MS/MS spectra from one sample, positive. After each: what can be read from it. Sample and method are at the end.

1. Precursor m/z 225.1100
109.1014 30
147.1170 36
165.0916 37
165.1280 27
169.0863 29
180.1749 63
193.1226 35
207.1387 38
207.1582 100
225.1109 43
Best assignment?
Small ions: 169.0863 C9H13O3+, 109.1014 C8H13+. No formula scored well. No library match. It comes off at 8.2 min.

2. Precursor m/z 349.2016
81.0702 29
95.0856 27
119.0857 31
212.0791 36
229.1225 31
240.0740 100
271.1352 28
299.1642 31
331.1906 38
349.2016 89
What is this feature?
Small ions: 119.0857 C9H11+, 95.0856 C7H11+, 81.0702 C6H9+. No formula scored well. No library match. It comes off at 8.2 min.

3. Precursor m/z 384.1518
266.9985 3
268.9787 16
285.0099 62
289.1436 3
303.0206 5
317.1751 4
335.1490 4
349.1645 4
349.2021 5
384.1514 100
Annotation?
Likely siloxane background ion. It comes off at 8.2 min.

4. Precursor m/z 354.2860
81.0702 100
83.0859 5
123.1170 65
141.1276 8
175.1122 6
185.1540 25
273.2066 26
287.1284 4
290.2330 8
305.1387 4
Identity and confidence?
Small ions: 141.1276 C9H17O+, 123.1170 C9H15+, 81.0702 C6H9+. No formula scored well. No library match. It comes off at 8.3 min.

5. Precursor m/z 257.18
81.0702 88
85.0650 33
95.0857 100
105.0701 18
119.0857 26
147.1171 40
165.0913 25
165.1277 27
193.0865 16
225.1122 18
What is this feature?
Small ions: 95.0857 C7H11+, 81.0702 C6H9+. No formula scored well. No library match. It comes off at 8.3 min.

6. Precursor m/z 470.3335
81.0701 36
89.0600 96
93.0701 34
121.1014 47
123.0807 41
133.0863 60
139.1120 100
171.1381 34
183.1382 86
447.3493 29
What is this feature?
Small ions: 171.1381 C10H19O2+, 139.1120 C9H15O+, 133.0863 C6H13O3+, 123.0807 C8H11O+, 121.1014 C9H13+, 93.0701 C7H9+, 89.0600 C4H9O2+, 81.0701 C6H9+. Often a marker: 133.0863 (polyethylene glycol unit), 89.0600 (polyethylene glycol unit); isomers are possible. No formula scored well. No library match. It comes off at 8.3 min.

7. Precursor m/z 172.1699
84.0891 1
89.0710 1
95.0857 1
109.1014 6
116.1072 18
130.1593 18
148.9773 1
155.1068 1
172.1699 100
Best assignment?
Small ions: 130.1593 C8H20N+, 116.1072 C6H14NO+. No formula scored well. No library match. It comes off at 8.4 min.

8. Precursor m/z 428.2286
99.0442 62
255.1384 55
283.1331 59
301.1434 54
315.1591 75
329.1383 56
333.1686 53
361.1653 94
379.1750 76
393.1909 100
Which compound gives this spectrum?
Small ions: 99.0442 C5H7O2+. No formula scored well. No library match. It comes off at 8.4 min.

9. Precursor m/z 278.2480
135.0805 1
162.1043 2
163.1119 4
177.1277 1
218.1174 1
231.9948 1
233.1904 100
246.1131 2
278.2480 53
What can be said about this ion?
No formula scored well. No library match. It comes off at 8.4 min.

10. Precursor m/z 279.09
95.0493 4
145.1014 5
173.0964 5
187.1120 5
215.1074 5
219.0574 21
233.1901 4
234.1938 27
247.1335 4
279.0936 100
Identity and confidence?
Small ions: 145.1014 C11H13+, 95.0493 C6H7O+. No formula scored well. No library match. It comes off at 8.4 min.

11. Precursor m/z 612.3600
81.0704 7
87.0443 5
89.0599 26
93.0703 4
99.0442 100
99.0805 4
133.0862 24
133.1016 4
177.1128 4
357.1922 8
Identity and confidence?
Small ions: 133.0862 C6H13O3+, 99.0442 C5H7O2+, 89.0599 C4H9O2+, 87.0443 C4H7O2+, 81.0704 C6H9+. Often a marker: 133.0862 (polyethylene glycol unit), 89.0599 (polyethylene glycol unit); isomers are possible. No formula scored well. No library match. It comes off at 8.4 min.

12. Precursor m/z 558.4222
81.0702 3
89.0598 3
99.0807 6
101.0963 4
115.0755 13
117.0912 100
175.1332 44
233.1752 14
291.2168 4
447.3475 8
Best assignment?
Small ions: 117.0912 C6H13O2+, 115.0755 C6H11O2+, 99.0807 C6H11O+. No formula scored well. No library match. It comes off at 8.4 min.

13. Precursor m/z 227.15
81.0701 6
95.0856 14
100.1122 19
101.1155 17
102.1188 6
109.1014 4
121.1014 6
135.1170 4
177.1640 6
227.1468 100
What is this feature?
Small ions: 100.1122 C6H14N+, 95.0856 C7H11+. No formula scored well. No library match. It comes off at 8.5 min.

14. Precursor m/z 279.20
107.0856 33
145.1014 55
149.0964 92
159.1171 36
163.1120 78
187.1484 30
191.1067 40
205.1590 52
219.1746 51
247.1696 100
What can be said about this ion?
No formula scored well. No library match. It comes off at 8.5 min.

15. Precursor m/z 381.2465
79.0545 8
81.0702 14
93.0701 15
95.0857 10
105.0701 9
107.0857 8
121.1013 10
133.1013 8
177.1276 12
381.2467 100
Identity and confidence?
Small ions: 133.1013 C10H13+, 121.1013 C9H13+, 107.0857 C8H11+, 105.0701 C8H9+, 95.0857 C7H11+, 93.0701 C7H9+, 81.0702 C6H9+, 79.0545 C6H7+. No formula scored well. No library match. It comes off at 8.5 min.

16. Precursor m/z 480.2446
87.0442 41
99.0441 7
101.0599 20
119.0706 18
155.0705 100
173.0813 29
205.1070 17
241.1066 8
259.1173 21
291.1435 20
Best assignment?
Small ions: 173.0813 C8H13O4+, 155.0705 C8H11O3+, 119.0706 C5H11O3+, 101.0599 C5H9O2+, 99.0441 C5H7O2+, 87.0442 C4H7O2+. No formula scored well. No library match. It comes off at 8.5 min.

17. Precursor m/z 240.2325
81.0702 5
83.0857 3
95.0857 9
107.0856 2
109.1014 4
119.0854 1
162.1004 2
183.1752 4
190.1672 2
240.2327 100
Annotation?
Small ions: 109.1014 C8H13+, 95.0857 C7H11+, 83.0857 C6H11+, 81.0702 C6H9+. No formula scored well. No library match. It comes off at 8.5 min.

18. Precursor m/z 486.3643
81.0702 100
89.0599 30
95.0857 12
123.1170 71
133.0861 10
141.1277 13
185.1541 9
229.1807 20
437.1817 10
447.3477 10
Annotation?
Small ions: 141.1277 C9H17O+, 133.0861 C6H13O3+, 123.1170 C9H15+, 95.0857 C7H11+, 89.0599 C4H9O2+, 81.0702 C6H9+. Often a marker: 89.0599 (polyethylene glycol unit); isomers are possible. No formula scored well. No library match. It comes off at 8.6 min.

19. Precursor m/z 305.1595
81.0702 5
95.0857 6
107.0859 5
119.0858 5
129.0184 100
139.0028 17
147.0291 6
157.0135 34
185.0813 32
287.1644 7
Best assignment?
Small ions: 147.0291 C5H7O5+, 129.0184 C5H5O4+, 107.0859 C8H11+, 95.0857 C7H11+. No formula scored well. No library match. It comes off at 8.6 min.

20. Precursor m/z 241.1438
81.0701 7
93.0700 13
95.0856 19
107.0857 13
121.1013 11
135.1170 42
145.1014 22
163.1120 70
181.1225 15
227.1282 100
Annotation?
Small ions: 163.1120 C11H15O+, 135.1170 C10H15+, 121.1013 C9H13+, 107.0857 C8H11+, 95.0856 C7H11+, 93.0700 C7H9+, 81.0701 C6H9+. No formula scored well. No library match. It comes off at 8.6 min.

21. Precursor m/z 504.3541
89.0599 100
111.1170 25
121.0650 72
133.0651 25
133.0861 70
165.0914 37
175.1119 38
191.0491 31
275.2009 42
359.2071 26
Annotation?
Small ions: 165.0914 C10H13O2+, 133.0861 C6H13O3+, 121.0650 C8H9O+, 111.1170 C8H15+, 89.0599 C4H9O2+. Often a marker: 133.0861 (polyethylene glycol unit), 89.0599 (polyethylene glycol unit); isomers are possible. No formula scored well. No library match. It comes off at 8.6 min.

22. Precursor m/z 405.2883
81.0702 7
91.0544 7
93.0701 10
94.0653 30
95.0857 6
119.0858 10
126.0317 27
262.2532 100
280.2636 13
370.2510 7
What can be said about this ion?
Small ions: 119.0858 C9H11+, 95.0857 C7H11+, 94.0653 C6H8N+, 93.0701 C7H9+, 91.0544 C7H7+, 81.0702 C6H9+. No formula scored well. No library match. It comes off at 8.6 min.

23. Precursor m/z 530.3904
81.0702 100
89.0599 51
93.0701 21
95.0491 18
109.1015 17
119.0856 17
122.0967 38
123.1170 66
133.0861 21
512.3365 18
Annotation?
Small ions: 133.0861 C6H13O3+, 123.1170 C9H15+, 122.0967 C8H12N+, 119.0856 C9H11+, 109.1015 C8H13+, 95.0491 C6H7O+, 93.0701 C7H9+, 89.0599 C4H9O2+, 81.0702 C6H9+. Often a marker: 133.0861 (polyethylene glycol unit), 89.0599 (polyethylene glycol unit); isomers are possible. No formula scored well. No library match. It comes off at 8.6 min.

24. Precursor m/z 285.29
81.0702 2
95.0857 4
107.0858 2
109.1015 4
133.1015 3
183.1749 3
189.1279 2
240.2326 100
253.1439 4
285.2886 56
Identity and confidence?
No formula scored well. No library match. It comes off at 8.6 min.

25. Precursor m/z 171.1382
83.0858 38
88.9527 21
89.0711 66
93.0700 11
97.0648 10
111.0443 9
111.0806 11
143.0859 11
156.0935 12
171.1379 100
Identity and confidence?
Small ions: 111.0806 C7H11O+, 97.0648 C6H9O+, 83.0858 C6H11+. No formula scored well. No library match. It comes off at 8.7 min.

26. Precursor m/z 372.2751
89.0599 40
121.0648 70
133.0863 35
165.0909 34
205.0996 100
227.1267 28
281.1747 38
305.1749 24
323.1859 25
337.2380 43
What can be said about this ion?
Small ions: 133.0863 C6H13O3+, 121.0648 C8H9O+, 89.0599 C4H9O2+. Often a marker: 133.0863 (polyethylene glycol unit), 89.0599 (polyethylene glycol unit); isomers are possible. No formula scored well. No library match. It comes off at 8.7 min.

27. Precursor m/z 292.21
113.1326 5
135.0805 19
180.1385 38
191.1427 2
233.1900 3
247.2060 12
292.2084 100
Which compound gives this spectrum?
Small ions: 113.1326 C8H17+. No formula scored well. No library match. It comes off at 8.7 min.

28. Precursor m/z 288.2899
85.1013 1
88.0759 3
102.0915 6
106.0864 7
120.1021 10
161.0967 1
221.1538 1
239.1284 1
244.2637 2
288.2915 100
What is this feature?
Small ions: 120.1021 C5H14NO2+, 106.0864 C4H12NO2+, 102.0915 C5H12NO+, 88.0759 C4H10NO+, 85.1013 C6H13+. No formula scored well. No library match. It comes off at 8.8 min.

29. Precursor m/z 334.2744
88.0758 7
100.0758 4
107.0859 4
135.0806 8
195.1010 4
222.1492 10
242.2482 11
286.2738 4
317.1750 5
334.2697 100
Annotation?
Small ions: 135.0806 C9H11O+, 107.0859 C8H11+, 100.0758 C5H10NO+, 88.0758 C4H10NO+. No formula scored well. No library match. It comes off at 8.8 min.

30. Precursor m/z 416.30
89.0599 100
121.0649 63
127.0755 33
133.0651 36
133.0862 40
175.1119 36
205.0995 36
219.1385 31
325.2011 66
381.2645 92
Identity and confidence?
Small ions: 133.0862 C6H13O3+, 127.0755 C7H11O2+, 121.0649 C8H9O+, 89.0599 C4H9O2+. Often a marker: 133.0862 (polyethylene glycol unit), 89.0599 (polyethylene glycol unit); isomers are possible. No formula scored well. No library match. It comes off at 8.8 min.

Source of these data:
Source given for the study: environmental samples
Mass spectrometer: Q Exactive
Study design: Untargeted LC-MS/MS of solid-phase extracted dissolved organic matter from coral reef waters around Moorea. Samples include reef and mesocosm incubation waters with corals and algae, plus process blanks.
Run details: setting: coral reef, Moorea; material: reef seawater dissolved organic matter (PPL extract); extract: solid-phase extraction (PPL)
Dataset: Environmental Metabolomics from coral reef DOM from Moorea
